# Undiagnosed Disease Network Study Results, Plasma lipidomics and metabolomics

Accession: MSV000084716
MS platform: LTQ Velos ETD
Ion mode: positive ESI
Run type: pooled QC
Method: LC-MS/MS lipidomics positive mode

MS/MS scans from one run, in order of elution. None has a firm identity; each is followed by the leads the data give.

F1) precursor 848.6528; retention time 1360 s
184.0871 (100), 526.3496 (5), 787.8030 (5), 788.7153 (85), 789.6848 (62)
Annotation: Ion formula probably C50H91NO7P+. A better scan would help confirm this.

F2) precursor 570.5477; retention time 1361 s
93.0698 (3, C7H9+), 95.0855 (23, C7H11+), 96.0919 (3), 97.1015 (6, C7H13+), 107.0856 (3, C8H11+), 109.1013 (15, C8H13+), 111.1176 (4, C8H15+), 121.1015 (11, C9H13+), 123.1171 (8, C9H15+), 125.1331 (2, C9H17+), 135.1172 (12, C10H15+), 137.1330 (4, C10H17+), 149.1329 (6, C11H17+), 151.1484 (2, C11H19+), 158.1923 (2), 172.2084 (2), 207.2114 (2, C15H27+), 225.2220 (14, C15H29O+), 254.2866 (8), 272.2971 (16), 299.2587 (2, C18H35O3+), 570.5485 (100, precursor)
Annotation: Ion formula probably C35H72NO4+. A better scan would help confirm this. Confidence 0.78.

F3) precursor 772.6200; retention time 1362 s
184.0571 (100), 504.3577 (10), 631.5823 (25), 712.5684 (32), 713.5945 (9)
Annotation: Ion formula probably C44H87NO7P+. A better scan would help confirm this.

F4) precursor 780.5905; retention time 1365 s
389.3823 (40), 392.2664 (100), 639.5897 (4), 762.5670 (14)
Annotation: Ion formula probably C45H83NO7P+. A better scan would help confirm this.

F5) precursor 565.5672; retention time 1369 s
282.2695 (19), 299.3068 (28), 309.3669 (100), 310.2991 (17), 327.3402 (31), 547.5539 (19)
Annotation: Composition C36H73N2O2+; not identified further. A better scan would help confirm this. Much of the strong signal is not assigned to this ion.

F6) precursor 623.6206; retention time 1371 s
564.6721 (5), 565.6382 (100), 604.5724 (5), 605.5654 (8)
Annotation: Likely inorganic or metal-containing ion. A better scan would help confirm this. Confidence 0.78.

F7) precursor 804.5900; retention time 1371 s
184.0589 (21), 385.2443 (27), 420.3237 (100, C22H47NO4P+), 760.5646 (10, C45H79NO6P+ loss of C2H4O), 761.5735 (8), 786.5992 (16)
Annotation: Composition C47H83NO7P+; not identified further. A better scan would help confirm this. Confidence 0.97.

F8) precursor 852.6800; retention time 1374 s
184.0523 (100), 185.0671 (19), 186.0426 (5), 792.6790 (17, C49H93O5P+•), 793.6758 (21, C48H92NO5P+•)
Annotation: Ion C50H95NO7P+, likely [M+H]+ of C50H94NO7P; structure open. A better scan would help confirm this. Confidence 0.76.

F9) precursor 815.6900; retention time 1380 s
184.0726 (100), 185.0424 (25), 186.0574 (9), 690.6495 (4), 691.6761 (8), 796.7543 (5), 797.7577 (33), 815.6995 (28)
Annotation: Ion formula probably C47H94N2O6P+. What was isolated is the M+2 isotope of that ion.

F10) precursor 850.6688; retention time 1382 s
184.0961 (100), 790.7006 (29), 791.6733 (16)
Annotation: Ion formula probably C50H93NO7P+. A better scan would help confirm this.

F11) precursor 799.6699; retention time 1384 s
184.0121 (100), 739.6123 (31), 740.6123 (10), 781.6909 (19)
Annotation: Ion formula probably C46H92N2O6P+. A better scan would help confirm this.

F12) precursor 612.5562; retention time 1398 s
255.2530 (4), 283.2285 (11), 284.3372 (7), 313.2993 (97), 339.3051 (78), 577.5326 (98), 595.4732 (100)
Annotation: Ion formula probably C37H74NO5+. Much of the strong signal is not assigned to this ion.

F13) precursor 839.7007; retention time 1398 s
184.0376 (100, C4H11NO5P+), 778.6893 (4), 779.6059 (29), 780.6006 (20), 821.7089 (26)
Annotation: Probably SM 44:3;O2, C49H95N2O6P, as [M+H]+. A better scan would help confirm this. Confidence 0.73.

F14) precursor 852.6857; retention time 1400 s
184.0535 (51), 669.6586 (7, C46H85O2+ loss of C4H10NO5P), 792.7044 (86), 793.6512 (100, C48H90O6P+ loss of C2H5NO)
Annotation: Probably PC O-42:4, C50H94NO7P, as [M+H]+. A better scan would help confirm this. Confidence 0.74.

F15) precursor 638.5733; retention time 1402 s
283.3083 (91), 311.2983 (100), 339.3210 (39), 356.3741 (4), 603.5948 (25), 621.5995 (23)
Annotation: Ion formula probably C39H76NO5+. Much of the strong signal is not assigned to this ion.

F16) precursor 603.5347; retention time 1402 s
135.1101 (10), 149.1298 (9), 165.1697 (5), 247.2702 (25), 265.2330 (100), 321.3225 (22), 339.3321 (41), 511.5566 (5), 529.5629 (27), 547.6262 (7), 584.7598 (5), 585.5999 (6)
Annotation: Ion formula probably C39H71O4+. Much of the strong signal is not assigned to this ion.

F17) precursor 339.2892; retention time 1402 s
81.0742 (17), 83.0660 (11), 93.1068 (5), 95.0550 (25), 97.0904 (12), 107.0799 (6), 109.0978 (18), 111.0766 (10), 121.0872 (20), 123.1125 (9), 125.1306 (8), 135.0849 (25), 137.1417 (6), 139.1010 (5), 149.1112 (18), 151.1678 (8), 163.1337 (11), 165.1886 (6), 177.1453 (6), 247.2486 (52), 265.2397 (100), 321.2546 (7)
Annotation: Composition C21H39O3+; not identified further. A better scan would help confirm this. Much of the strong signal is not assigned to this ion.

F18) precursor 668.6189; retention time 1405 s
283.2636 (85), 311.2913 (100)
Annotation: Ion formula probably C41H82NO5+.

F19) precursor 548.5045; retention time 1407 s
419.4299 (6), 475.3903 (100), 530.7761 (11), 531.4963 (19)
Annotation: Composition C35H66NO3+; not identified further. A better scan would help confirm this. Much of the strong signal is not assigned to this ion.

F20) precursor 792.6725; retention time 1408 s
252.2697 (13, C17H34N+), 264.2692 (100, C18H34N+), 265.2727 (7), 282.2801 (12, C18H36NO+), 614.6258 (4, C42H80NO+ loss of C6H10O6)
Annotation: Probably HexCer 42:2;O2, C48H91NO8, as [M+H-H2O]+. Confidence 0.82.

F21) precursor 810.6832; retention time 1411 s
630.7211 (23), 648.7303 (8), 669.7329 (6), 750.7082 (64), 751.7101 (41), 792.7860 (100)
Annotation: Composition C48H92NO8+; not identified further. A better scan would help confirm this. Much of the strong signal is not assigned to this ion.

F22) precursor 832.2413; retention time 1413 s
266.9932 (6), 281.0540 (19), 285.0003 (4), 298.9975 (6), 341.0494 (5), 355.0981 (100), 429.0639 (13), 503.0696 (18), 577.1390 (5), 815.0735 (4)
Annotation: Likely siloxane background ion. A better scan would help confirm this. Confidence 0.93.
